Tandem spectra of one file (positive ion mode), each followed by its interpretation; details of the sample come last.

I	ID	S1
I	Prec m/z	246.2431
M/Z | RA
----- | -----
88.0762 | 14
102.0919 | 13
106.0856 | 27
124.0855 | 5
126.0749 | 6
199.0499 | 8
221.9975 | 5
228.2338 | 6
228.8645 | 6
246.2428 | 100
Composition C14H32NO2+; not identified further. Observed at 218 s.

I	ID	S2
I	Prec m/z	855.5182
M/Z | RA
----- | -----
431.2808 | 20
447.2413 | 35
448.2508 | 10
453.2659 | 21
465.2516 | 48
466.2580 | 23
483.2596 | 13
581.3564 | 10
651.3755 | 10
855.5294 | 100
Unassigned. Observed at 296 s.

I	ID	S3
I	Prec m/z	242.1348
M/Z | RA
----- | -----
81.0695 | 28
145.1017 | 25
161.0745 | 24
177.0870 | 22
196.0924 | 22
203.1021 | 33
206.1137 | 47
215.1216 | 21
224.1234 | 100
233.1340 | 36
Losses from the precursor: H2O to 224.1234, 2 H2O to 206.1137, C2H6O to 196.0924. Observed at 294 s.

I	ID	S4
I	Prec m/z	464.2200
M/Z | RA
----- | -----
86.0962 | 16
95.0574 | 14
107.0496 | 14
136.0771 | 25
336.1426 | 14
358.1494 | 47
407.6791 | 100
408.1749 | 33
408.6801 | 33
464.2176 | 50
Small ions: 107.0496 C7H7O+, 86.0962 C5H12N+. Observed at 188 s.

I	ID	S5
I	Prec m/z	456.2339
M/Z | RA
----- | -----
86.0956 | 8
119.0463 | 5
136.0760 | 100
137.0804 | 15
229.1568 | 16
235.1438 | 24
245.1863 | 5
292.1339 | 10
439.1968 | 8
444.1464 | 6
Small ions: 136.0760 C8H10NO+, 86.0956 C5H12N+. Candidate ion formulas, none certain: C21H34N3O8+ (78% of fragment height). Observed at 188 s.

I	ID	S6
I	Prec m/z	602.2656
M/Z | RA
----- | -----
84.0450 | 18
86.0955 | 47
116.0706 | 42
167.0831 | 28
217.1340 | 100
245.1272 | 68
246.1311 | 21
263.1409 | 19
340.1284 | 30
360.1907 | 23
Likely formula C29H39N5O7S ([M+H]+, ion C29H40N5O7S+). A better scan would help confirm this. Observed at 190 s.
Possible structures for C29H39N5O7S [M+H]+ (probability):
CSCCC(NC(=O)C1CCC(=O)N1)C(=O)N1CCCC1C(=O)NC(Cc1ccccc1)C(=O)N1CCCC1C(=O)O (in silico): 0.18
none of these: 0.82
Annotated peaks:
84.0450 C4H6NO+
86.0955 C5H12N+
116.0706 C5H10NO2+
217.1340 C13H17N2O+

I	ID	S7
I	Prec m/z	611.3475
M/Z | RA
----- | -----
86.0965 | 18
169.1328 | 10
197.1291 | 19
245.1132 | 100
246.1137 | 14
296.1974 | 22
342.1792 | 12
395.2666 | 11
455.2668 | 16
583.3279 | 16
Small ions: 86.0965 C5H12N+. Observed at 193 s.

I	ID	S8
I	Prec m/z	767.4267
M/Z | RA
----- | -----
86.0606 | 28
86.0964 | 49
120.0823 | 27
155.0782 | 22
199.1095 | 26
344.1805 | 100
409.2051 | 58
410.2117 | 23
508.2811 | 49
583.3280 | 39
Small ions: 86.0964 C5H12N+, 86.0606 C4H8NO+. Observed at 227 s.

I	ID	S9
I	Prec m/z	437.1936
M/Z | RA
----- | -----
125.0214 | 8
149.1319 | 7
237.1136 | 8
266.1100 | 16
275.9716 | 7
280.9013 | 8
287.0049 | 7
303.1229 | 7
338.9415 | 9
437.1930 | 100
Best ion formula, uncertain: C24H30NaO6+. A better scan would help confirm this. Observed at 328 s.

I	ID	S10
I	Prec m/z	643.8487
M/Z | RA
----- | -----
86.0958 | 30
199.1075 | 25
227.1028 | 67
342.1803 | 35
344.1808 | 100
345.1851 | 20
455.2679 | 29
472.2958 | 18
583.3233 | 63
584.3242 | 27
Small ions: 86.0958 C5H12N+. Observed at 180 s.

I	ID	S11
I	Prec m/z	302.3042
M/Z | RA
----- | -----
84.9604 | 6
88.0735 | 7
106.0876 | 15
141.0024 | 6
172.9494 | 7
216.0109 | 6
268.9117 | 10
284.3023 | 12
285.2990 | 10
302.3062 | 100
Composition C18H40NO2+; not identified further. A better scan would help confirm this. Observed at 305 s.

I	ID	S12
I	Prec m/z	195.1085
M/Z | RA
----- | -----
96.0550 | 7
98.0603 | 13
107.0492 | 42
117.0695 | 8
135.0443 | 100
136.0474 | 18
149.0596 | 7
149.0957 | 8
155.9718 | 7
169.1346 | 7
Unknown. Observed at 333 s.

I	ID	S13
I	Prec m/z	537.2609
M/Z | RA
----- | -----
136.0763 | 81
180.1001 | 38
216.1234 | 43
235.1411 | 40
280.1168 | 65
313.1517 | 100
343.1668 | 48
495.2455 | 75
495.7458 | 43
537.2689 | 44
Small ions: 136.0763 C8H10NO+. Observed at 180 s.

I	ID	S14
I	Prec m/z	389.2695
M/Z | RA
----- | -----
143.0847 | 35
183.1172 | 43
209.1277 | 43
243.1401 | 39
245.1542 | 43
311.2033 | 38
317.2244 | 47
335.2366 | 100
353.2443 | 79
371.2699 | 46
Composition C24H37O4+; not identified further. Observed at 265 s.

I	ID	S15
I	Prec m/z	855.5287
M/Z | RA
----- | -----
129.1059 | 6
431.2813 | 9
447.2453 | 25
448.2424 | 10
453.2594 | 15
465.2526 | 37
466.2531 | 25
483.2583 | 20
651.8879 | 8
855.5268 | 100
No annotation. Observed at 295 s.

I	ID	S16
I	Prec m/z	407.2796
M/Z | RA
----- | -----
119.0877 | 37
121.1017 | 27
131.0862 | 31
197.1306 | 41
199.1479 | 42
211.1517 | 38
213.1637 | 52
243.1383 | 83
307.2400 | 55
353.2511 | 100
Composition C24H39O5+; not identified further. A better scan would help confirm this. Observed at 267 s.

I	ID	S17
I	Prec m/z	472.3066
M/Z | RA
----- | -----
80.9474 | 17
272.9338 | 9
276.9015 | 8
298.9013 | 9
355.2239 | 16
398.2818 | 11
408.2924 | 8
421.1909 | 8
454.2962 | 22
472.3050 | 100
Best ion formula, uncertain: C28H42NO5+. Observed at 305 s.

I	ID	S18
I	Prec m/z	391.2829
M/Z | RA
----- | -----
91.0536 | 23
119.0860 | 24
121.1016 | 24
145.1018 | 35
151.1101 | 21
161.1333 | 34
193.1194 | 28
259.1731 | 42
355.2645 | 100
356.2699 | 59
Small ions: 161.1333 C12H17+, 145.1018 C11H13+, 121.1016 C9H13+, 119.0860 C9H11+, 91.0536 C7H7+. Observed at 288 s.

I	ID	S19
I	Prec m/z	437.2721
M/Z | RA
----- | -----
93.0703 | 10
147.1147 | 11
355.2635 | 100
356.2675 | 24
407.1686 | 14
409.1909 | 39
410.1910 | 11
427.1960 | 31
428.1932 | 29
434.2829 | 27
Best ion formula, uncertain: C25H41O4S+. A better scan would help confirm this. Much of the strong signal is not assigned to this ion. Observed at 294 s.

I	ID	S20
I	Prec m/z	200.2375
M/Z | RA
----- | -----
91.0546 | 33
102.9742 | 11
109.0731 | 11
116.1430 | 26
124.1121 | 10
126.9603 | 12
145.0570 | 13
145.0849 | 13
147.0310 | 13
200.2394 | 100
Small ions: 116.1430 C7H18N+. Observed at 229 s.

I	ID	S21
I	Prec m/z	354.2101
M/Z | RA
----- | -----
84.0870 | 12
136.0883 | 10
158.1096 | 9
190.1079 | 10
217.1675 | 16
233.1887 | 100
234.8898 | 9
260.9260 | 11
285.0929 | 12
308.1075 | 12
Likely formula C19H31NO3S ([M+H]+, ion C19H32NO3S+). A better scan would help confirm this. Observed at 247 s.
Annotated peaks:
233.1887 C16H25O+

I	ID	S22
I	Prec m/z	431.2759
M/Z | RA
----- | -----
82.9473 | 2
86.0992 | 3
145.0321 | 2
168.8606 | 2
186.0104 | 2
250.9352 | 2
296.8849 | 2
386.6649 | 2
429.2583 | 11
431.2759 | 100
Composition C24H40NaO5+; not identified further. A better scan would help confirm this. Observed at 288 s.

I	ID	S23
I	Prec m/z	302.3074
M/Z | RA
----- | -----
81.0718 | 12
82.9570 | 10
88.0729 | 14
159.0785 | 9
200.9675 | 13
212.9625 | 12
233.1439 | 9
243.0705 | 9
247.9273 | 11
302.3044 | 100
Composition C18H40NO2+; not identified further. A better scan would help confirm this. Observed at 304 s.

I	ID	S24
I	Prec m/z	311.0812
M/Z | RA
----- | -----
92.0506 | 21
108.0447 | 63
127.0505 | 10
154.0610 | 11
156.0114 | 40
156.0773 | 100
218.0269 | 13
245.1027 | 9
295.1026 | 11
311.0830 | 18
Likely Sulfadimethoxine, COc1cc(NS(=O)(=O)c2ccc(N)cc2)nc(OC)n1 (C12H14N4O4S, [M+H]+). Likely class: Benzene and substituted derivatives. Observed at 201 s.
Possible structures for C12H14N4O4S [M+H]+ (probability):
Sulfadimethoxine, COc1cc(NS(=O)(=O)c2ccc(N)cc2)nc(OC)n1: 0.77
sulphamoprine, COc1cc(OC)nc(NS(=O)(=O)c2ccc(N)cc2)n1: 0.09
Sulfadoxine, COc1ncnc(NS(=O)(=O)c2ccc(N)cc2)c1OC: 0.05
none of these: 0.09
Annotated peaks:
108.0447 C6H6NO+
127.0505 C5H7N2O2+
154.0610 C6H8N3O2+ (*Nc1cc(OC)nc(OC)n1)
156.0114 C6H6NO2S+ (*S(=O)(=O)c1ccc(N)cc1)
156.0773 C6H10N3O2+ (*Nc1cc(OC)nc(OC)n1)
218.0269 C11H8NO2S+ loss of CH7N3O2
245.1027 C12H13N4O2+ loss of H2O2S
311.0830 C12H15N4O4S+ precursor

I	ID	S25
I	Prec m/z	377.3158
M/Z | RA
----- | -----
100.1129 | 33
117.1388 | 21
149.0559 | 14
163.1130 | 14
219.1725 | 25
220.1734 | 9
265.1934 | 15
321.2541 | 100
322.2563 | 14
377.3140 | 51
Composition C23H41N2O2+; not identified further. A better scan would help confirm this. Observed at 243 s.
Possible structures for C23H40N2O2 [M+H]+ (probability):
CC(C)(C)c1cc(CCC(=O)NCCCCCCN)cc(C(C)(C)C)c1O: 0.17
CCCCCC(N)NC(=O)CCc1cc(C(C)(C)C)c(O)c(C(C)(C)C)c1: 0.03
none of these: 0.80
Annotated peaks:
100.1129 C6H14N+
117.1388 C6H17N2+
321.2541 C19H33N2O2+ loss of C4H8
377.3140 C23H41N2O2+ precursor

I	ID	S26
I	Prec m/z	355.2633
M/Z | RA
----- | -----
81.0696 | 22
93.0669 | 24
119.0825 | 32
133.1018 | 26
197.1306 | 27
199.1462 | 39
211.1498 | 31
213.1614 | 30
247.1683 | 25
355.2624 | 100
Composition C24H35O2+; not identified further. Observed at 288 s.

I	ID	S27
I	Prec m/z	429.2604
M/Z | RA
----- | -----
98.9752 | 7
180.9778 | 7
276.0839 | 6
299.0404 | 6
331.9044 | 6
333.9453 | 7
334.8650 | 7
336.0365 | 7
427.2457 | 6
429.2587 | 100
Best ion formula, uncertain: C24H38NaO5+. A better scan would help confirm this. Observed at 266 s.

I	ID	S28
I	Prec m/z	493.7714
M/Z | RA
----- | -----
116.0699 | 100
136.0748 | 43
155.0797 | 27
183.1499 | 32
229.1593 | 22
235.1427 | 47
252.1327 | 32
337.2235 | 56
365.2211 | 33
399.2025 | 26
Small ions: 116.0699 C5H10NO2+. Observed at 189 s.

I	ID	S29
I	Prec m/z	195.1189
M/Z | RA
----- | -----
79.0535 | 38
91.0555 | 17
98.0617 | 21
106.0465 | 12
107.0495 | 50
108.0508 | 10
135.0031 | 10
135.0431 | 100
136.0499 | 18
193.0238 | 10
Small ions: 79.0535 C6H7+. Observed at 312 s.

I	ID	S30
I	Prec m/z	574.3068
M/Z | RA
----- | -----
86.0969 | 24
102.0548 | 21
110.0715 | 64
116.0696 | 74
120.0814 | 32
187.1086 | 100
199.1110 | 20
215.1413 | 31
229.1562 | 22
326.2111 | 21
Small ions: 120.0814 C8H10N+, 102.0548 C4H8NO2+, 86.0969 C5H12N+. Observed at 180 s.

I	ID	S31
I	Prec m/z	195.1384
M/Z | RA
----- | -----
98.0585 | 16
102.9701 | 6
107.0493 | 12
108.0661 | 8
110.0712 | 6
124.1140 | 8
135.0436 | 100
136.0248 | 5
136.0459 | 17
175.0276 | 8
Best ion formula, uncertain: C12H19O2+. A better scan would help confirm this. Much of the strong signal is not assigned to this ion. Observed at 280 s.

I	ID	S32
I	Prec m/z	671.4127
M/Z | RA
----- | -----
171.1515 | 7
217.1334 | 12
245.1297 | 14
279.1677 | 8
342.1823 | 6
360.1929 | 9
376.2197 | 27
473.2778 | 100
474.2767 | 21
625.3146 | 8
Tentatively CC(C)CC(NC(=O)C(Cc1ccccc1)NC(=O)C1CCCN1C(=O)C1CCCN1C(=O)C(NC(=O)C(N)C(C)C)C(C)C)C(=O)O or a related isomer (C35H54N6O7, [M+H]+). Likely class: Polypeptides. Observed at 187 s.
Possible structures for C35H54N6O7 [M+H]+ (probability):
CC(C)CC(NC(=O)C(Cc1ccccc1)NC(=O)C1CCCN1C(=O)C1CCCN1C(=O)C(NC(=O)C(N)C(C)C)C(C)C)C(=O)O: 0.55
CCC(C)C(NC(=O)C(Cc1ccccc1)NC(=O)C1CCCN1C(=O)C1CCCN1C(=O)C(NC(=O)C(N)C(C)C)C(C)C)C(=O)O (in silico): 0.05
none of these: 0.40
Annotated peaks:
217.1334 C13H17N2O+
245.1297 C14H17N2O2+
342.1823 C19H24N3O3+
360.1929 C19H26N3O4+
376.2197 C15H30N5O6+
473.2778 C25H37N4O5+

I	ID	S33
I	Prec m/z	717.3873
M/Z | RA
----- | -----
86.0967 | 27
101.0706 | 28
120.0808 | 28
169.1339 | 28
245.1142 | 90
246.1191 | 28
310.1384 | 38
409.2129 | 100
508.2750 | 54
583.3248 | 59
Small ions: 169.1339 C9H17N2O+, 120.0808 C8H10N+, 101.0706 C4H9N2O+, 86.0967 C5H12N+. Observed at 215 s.

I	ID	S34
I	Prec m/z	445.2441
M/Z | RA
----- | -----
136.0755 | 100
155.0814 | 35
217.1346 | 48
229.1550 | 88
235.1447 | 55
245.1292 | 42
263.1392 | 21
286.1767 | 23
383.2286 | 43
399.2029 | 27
Losses from the precursor: C2H6O to 399.2029. Candidate ion formulas, none certain: C23H33N4O5+ (85% of fragment height). Observed at 186 s.

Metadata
Sample origin: Bacteroides fragilis
Acquired on: maXis
Preparation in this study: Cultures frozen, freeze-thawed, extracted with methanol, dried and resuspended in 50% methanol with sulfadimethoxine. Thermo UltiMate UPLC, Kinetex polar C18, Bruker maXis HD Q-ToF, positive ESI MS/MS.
Time: 72 h anaerobic incubation
Medium: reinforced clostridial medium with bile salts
Material: bacterial culture
Strain: Bacteroides fragilis CL05T00C42
Extract: methanol
Method: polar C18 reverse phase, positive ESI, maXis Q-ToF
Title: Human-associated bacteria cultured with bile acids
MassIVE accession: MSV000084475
